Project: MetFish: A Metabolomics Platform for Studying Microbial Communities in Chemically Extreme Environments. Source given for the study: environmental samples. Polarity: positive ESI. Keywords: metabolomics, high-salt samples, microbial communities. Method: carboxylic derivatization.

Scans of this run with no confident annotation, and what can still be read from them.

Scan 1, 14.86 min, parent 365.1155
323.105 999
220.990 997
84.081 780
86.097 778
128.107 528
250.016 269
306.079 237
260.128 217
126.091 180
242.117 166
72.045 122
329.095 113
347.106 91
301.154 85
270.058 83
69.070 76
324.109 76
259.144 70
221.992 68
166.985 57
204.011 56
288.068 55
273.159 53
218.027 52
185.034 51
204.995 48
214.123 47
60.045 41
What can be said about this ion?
Tentative composition C17H21N2O5S+. Confidence 0.63.
Peak formulas, by exact mass: 60.045 C2H6NO+; 69.070 C5H9+; 72.045 C3H6NO+; 84.081 C5H10N+; 86.097 C5H12N+; 126.091 C7H12NO+; 128.107 C7H14NO+; 204.011 C10H6NO2S+ (loss of C7H15NO3); 214.123 C14H16NO+ (loss of C3H5NO4S); 218.027 C11H8NO2S+ (loss of C6H13NO3); 242.117 C15H16NO2+ (loss of C2H5NO3S); 259.144 C15H19N2O2+ (loss of C2H2O3S); 329.095 C17H17N2O3S+ (loss of 2 H2O); 347.106 C17H19N2O4S+ (loss of H2O)

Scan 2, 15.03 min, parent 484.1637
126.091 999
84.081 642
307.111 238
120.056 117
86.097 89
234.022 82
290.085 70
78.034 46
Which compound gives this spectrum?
Small ions: 126.091 C7H12NO+, 120.056 C6H6N3+, 86.097 C5H12N+, 84.081 C5H10N+. Often a marker: 84.081 (lysine or pipecolate immonium); isomers are possible. Formula candidates: C23H26N5O5S+ (score 0.10, explains 91%).

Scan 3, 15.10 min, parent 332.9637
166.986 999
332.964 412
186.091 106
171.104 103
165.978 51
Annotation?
The ion at 166.986 would be the monomer if this is a proton-bound dimer. Formula candidates: C10H6FN2O6S2+ (score 0.58, explains 66%). If right, neutral C10H5FN2O6S2, [M+H]+.

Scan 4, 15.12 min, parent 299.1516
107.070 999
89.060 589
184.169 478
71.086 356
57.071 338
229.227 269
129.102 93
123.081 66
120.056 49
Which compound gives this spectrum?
Ion C12H27O6S+, likely [M+H]+ of C12H26O6S; structure open. Confidence 0.75.
Candidates for C12H26O6S [M+H]+, with the chance of each: 0.44 2-(2-octoxyethoxy)ethyl hydrogen sulfate, CCCCCCCCOCCOCCOS(=O)(=O)O; 0.56 other
Peak formulas, by exact mass: 57.071 C4H9+; 71.086 C5H11+; 89.060 C4H9O2+; 107.070 C4H11O3+ (loss of C8H16O3S); 123.081 C8H11O+ (loss of C4H16O5S)

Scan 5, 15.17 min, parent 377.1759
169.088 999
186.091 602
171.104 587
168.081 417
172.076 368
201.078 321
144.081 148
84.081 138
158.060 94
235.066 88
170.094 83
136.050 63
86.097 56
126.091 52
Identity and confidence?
Small ions: 144.081 C10H10N+, 136.050 C6H6N3O+, 86.097 C5H12N+, 84.081 C5H10N+. Formula candidates: C22H22FN4O+ (score 0.13, explains 85%).

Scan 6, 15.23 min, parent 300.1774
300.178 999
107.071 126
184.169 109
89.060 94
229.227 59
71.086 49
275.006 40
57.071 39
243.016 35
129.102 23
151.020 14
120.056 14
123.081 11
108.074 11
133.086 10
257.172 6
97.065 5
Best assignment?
Ion C13H27NNaO5+, likely [M+Na]+ of C13H27NO5; structure open. Class: Carboxylic acids and derivatives. Another ion of the same compound would help confirm this. Confidence 0.87.
Peak formulas, by exact mass: 57.071 C4H9+; 71.086 C5H11+; 89.060 C4H9O2+; 97.065 C6H9O+; 107.071 C4H11O3+ (loss of C9H16NNaO2); 123.081 C8H11O+ (loss of C5H16NNaO4); 133.086 C6H13O3+ (loss of C7H14NNaO2); 184.169 C11H22NO+ (loss of C2H5NaO4); 257.172 C12H26NaO4+ (loss of HNCO); 300.178 C13H27NNaO5+ precursor

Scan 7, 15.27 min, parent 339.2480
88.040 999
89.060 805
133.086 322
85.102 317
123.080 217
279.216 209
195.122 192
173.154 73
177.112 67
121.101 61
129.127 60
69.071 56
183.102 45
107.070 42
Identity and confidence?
Ion C15H35N2O6+, likely [M+NH4]+ of C15H31NO6; structure open. Confidence 0.88.
Candidates for C15H31NO6 [M+NH4]+, with the chance of each: 0.21 CCCCCCOCCOCCOCCOCCOC(N)=O (in silico); 0.79 other
Peak formulas, by exact mass: 69.071 C5H9+; 85.102 C6H13+; 88.040 C3H6NO2+; 89.060 C4H9O2+; 107.070 C4H11O3+; 121.101 C9H13+; 123.080 C8H11O+; 129.127 C8H17O+; 133.086 C6H13O3+; 173.154 C10H21O2+ (loss of C5H14N2O4); 177.112 C8H17O4+ (loss of C7H18N2O2); 183.102 C10H15O3+ (loss of C5H20N2O3); 195.122 C8H19O5+ (loss of C7H16N2O); 279.216 C14H31O5+ (loss of CH4N2O)

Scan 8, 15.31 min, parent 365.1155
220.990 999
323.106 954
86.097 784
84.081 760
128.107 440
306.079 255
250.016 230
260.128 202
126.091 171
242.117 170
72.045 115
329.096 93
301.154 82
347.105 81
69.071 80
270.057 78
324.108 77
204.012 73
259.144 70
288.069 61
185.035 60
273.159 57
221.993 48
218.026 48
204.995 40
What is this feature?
Tentative composition C17H21N2O5S+. Confidence 0.63.
Peak formulas, by exact mass: 69.071 C5H9+; 72.045 C3H6NO+; 84.081 C5H10N+; 86.097 C5H12N+; 126.091 C7H12NO+; 128.107 C7H14NO+; 204.012 C10H6NO2S+ (loss of C7H15NO3); 242.117 C15H16NO2+ (loss of C2H5NO3S); 259.144 C15H19N2O2+ (loss of C2H2O3S); 260.128 C15H18NO3+ (loss of C2H3NO2S); 301.154 C17H21N2O3+ (loss of O2S); 306.079 C15H16NO4S+ (loss of C2H5NO); 323.106 C15H19N2O4S+ (loss of C2H2O); 329.096 C17H17N2O3S+ (loss of 2 H2O)

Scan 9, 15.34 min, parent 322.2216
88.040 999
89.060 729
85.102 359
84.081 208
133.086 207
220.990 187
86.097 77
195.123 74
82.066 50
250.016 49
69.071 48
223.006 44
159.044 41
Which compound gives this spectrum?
Ion C15H32NO6+, likely [M+H]+ of C15H31NO6; structure open. Class: Carboxylic acids and derivatives. Confidence 0.88.
Candidates for C15H31NO6 [M+H]+, with the chance of each: 0.20 CCCCCCOCCOCCOCCOCCOC(N)=O (in silico); 0.80 other
Peak formulas, by exact mass: 69.071 C5H9+; 82.066 C5H8N+; 84.081 C5H10N+; 85.102 C6H13+; 86.097 C5H12N+; 88.040 C3H6NO2+; 89.060 C4H9O2+; 133.086 C6H13O3+ (loss of C9H19NO3); 195.123 C8H19O5+ (loss of C7H13NO)

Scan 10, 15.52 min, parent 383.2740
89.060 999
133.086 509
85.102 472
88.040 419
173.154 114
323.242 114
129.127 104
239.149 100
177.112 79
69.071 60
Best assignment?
Ion C17H39N2O7+, likely [M+NH4]+ of C17H35NO7; structure open. Confidence 0.76.
Candidates for C17H35NO7 [M+NH4]+, with the chance of each: 0.20 CCCCCCOCCOCCOCCOCCOCCOC(N)=O (in silico); 0.80 other
Peak formulas, by exact mass: 69.071 C5H9+; 85.102 C6H13+; 88.040 C3H6NO2+; 89.060 C4H9O2+; 129.127 C8H17O+; 133.086 C6H13O3+; 173.154 C10H21O2+; 177.112 C8H17O4+; 239.149 C10H23O6+ (loss of C7H16N2O)

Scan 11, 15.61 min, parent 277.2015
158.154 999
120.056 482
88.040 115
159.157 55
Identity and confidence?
Small ions: 120.056 C6H6N3+. Formula candidates: C15H25N4O+ (score 0.33, explains 70%).

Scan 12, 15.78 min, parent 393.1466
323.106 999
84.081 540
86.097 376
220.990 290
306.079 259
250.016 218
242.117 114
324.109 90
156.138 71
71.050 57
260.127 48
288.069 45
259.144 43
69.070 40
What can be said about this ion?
Ion C19H25N2O5S+, likely [M+H]+ of C19H24N2O5S; structure open.

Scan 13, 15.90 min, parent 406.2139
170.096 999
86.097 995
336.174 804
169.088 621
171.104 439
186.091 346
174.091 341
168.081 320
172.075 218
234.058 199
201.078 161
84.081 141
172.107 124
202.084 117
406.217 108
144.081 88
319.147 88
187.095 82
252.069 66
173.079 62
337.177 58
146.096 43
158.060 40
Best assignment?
Tentatively CCCC(=O)NCCCCCNS(=O)(=O)c1cccc2c(N(C)C)cccc12 or a related isomer (C21H31N3O3S, [M+H]+). Class: Naphthalenes. Confidence 0.52.
Candidates for C21H31N3O3S [M+H]+, with the chance of each: 0.34 CCCC(=O)NCCCCCNS(=O)(=O)c1cccc2c(N(C)C)cccc12; 0.66 other
Peak formulas, by exact mass: 84.081 C5H10N+; 86.097 C5H12N+; 144.081 C10H10N+; 146.096 C10H12N+; 158.060 C10H8NO+; 169.088 C12H11N+•; 170.096 C12H12N+; 171.104 C12H13N+•; 172.075 C11H10NO+; 174.091 C11H12NO+; 186.091 C12H12NO+; 201.078 C12H11NO2+•; 252.069 C12H14NO3S+ (loss of C9H18N2); 406.217 C21H32N3O3S+ precursor

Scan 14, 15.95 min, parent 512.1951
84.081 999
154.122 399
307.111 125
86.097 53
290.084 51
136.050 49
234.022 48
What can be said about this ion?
Small ions: 86.097 C5H12N+, 84.081 C5H10N+. Often a marker: 84.081 (lysine or pipecolate immonium); isomers are possible.

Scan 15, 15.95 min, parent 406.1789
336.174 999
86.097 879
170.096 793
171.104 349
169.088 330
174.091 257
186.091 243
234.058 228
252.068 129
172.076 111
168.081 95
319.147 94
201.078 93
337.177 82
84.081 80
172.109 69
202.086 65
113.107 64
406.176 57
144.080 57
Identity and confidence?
Ion C20H28N3O4S+, likely [M+H]+ of C20H27N3O4S; structure open. Confidence 0.79.
Candidates for C20H27N3O4S [M+H]+, with the chance of each: 0.13 CC(=O)C(=O)NCCCCCNS(=O)(=O)c1cccc2c(N(C)C)cccc12 (in silico); 0.87 other
Peak formulas, by exact mass: 84.081 C5H10N+; 86.097 C5H12N+; 113.107 C6H13N2+; 144.080 C10H10N+; 169.088 C12H11N+•; 170.096 C12H12N+; 171.104 C12H13N+•; 172.076 C11H10NO+; 174.091 C11H12NO+; 186.091 C12H12NO+; 234.058 C12H12NO2S+ (loss of C8H16N2O2); 319.147 C17H23N2O2S+ (loss of C3H5NO2); 406.176 C20H28N3O4S+ precursor

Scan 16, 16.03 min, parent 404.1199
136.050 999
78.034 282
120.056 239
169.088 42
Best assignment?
Small ions: 136.050 C6H6N3O+, 120.056 C6H6N3+, 78.034 C5H4N+.

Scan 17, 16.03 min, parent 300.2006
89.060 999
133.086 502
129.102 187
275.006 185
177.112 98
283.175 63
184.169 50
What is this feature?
Likely Hexaethylene glycol, OCCOCCOCCOCCOCCOCCO (C12H26O7, [M+NH4]+). Class: Organooxygen compounds. Confidence 0.88.
Candidates for C12H26O7 [M+NH4]+, with the chance of each: 0.88 Hexaethylene glycol, OCCOCCOCCOCCOCCOCCO; 0.12 other
Peak formulas, by exact mass: 89.060 C4H9O2+; 133.086 C6H13O3+ (loss of C6H17NO4); 184.169 C11H22NO+ (loss of CH8O6)

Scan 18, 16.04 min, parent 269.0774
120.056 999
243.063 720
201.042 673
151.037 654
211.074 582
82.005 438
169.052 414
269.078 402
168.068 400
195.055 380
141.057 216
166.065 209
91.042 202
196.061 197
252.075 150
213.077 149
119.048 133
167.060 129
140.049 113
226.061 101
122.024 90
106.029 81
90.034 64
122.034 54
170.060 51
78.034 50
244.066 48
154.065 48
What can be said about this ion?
Tentative composition C12H9N6O2+. Confidence 0.57.
Candidates for C12H8N6O2 [M+H]+, with the chance of each: 0.20 5-(benzotriazol-1-yloxy)-2H-benzotriazol-4-ol, Oc1c(On2nnc3ccccc32)ccc2n[nH]nc12; 0.07 O=[N+]([O-])c1ccccc1N=Nn1nnc2ccccc21 (in silico); 0.73 other
Peak formulas, by exact mass: 78.034 C5H4N+ (loss of C7H5N5O2); 82.005 C4H2O2+•; 90.034 C6H4N+ (loss of C6H5N5O2); 91.042 C6H5N+•; 106.029 C6H4NO+ (loss of C6H5N5O); 119.048 C6H5N3+•; 120.056 C6H6N3+ (loss of C6H3N3O2); 122.024 C6H4NO2+ (loss of C6H5N5); 169.052 C9H5N4+ (loss of C3H4N2O2); 196.061 C10H6N5+ (loss of C2H3NO2); 201.042 C9H5N4O2+ (loss of C3H4N2); 211.074 C10H7N6+ (loss of C2H2O2); 243.063 C10H7N6O2+ (loss of C2H2); 269.078 C12H9N6O2+ precursor

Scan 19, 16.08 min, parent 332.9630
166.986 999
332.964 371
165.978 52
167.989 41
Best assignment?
The ion at 166.986 would be the monomer if this is a proton-bound dimer. Formula candidates: C10H6FN2O6S2+ (score 0.57, explains 70%). If right, neutral C10H5FN2O6S2, [M+H]+.
